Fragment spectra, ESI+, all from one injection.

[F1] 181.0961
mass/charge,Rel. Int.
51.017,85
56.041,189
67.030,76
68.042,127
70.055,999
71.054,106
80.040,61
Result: The ion is C9H13N2O2+. This scan alone may not settle the call. Some main peaks are unassigned, so the spectrum may be mixed. It comes off at 0.6 min.

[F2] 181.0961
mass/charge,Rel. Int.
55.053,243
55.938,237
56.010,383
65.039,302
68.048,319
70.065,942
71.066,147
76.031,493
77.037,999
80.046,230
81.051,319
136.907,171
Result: The ion is C9H13N2O2+. Some main peaks are unassigned, so the spectrum may be mixed. It comes off at 0.7 min.

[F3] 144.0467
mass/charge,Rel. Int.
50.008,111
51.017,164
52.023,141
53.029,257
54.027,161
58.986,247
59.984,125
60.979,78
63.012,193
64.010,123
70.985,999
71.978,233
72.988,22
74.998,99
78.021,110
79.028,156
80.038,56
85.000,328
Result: Tentative composition C6H10NOS+. This scan alone may not settle the call. Some main peaks are unassigned, so the spectrum may be mixed. It comes off at 0.7 min.

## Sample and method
Organism: Antarctic bacteria
Mass spectrometer: Agilent QTOF
Sample metadata: medium: YES
Study: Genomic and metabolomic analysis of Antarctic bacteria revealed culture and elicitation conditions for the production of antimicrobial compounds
Keywords: Metabolome, Antarctic, Bacteria
